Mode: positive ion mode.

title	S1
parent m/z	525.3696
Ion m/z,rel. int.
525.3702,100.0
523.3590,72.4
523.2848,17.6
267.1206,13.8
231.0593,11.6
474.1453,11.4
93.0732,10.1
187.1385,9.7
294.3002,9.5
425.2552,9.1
No formula scored well. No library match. RT 7.8 min.

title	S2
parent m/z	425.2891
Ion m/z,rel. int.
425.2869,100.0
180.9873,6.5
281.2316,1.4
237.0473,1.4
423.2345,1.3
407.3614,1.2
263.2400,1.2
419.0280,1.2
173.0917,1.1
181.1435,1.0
Best ion formula, uncertain: C22H42NaO6+. This ion alone may not settle the call. RT 7.4 min.

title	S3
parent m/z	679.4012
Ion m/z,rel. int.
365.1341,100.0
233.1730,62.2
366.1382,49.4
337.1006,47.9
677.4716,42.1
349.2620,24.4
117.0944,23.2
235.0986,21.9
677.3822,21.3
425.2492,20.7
Candidate ion formulas, none certain: C35H60NaO11+, score 0.13. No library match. RT 8.1 min.

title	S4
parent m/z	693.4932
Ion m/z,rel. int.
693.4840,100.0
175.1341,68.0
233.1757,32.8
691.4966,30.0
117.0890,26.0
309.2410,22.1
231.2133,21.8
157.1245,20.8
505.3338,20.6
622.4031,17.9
No formula scored well. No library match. RT 8.7 min.

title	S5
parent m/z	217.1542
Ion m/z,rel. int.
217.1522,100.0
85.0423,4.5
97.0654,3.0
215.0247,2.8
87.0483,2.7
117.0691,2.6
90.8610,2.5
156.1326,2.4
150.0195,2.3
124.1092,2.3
No formula scored well. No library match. RT 2.9 min.

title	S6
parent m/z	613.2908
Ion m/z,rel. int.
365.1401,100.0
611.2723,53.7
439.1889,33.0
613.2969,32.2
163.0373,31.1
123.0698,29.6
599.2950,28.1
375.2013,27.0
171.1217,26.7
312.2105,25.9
No formula scored well. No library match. RT 5.2 min.

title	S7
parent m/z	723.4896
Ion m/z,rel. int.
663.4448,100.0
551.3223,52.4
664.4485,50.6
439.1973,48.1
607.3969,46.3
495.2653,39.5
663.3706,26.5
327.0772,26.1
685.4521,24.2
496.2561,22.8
Best ion formula, uncertain: C39H73NaO8P+. This ion alone may not settle the call. Some main peaks are unassigned, so the spectrum may be mixed. RT 8.9 min.

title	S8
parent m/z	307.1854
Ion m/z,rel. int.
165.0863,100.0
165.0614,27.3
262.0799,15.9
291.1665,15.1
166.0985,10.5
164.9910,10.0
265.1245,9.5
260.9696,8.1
Candidate ion formulas, none certain: C13H27N2O6+, score 0.23. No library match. RT 2.5 min.

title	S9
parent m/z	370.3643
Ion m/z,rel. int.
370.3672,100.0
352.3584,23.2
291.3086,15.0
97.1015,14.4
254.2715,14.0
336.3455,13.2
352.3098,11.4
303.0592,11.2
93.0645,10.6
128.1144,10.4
Best ion formula, uncertain: C23H48NO2+. A better scan would help confirm this. RT 8.7 min.

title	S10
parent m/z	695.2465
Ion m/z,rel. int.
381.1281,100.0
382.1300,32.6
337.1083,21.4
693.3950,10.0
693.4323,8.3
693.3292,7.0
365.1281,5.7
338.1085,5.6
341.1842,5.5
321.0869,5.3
Candidate ion formulas, none certain: C28H43N2O18+, score 0.09. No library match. RT 5.3 min.

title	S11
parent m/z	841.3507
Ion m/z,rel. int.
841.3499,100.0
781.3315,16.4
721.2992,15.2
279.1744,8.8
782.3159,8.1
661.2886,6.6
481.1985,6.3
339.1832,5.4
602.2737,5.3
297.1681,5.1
Neutral losses: C2H4O2 to 781.3315, C6H12O6 to 661.2886. No formula scored well. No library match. RT 5.1 min.

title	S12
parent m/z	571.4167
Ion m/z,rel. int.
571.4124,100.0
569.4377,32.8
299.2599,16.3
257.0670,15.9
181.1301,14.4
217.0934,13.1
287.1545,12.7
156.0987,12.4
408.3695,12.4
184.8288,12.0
The ion is C30H60NaO8+. This ion alone may not settle the call. RT 8.2 min.

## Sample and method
Source: Homo sapiens
MS platform: maXis
Study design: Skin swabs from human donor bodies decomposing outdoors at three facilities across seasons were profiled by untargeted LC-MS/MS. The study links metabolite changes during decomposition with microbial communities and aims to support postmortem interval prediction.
Material: skin swab
Treatment: decomposition of donor body outdoors
Method: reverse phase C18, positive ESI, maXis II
Clinical group: deceased
Extract: 80% methanol
Dataset: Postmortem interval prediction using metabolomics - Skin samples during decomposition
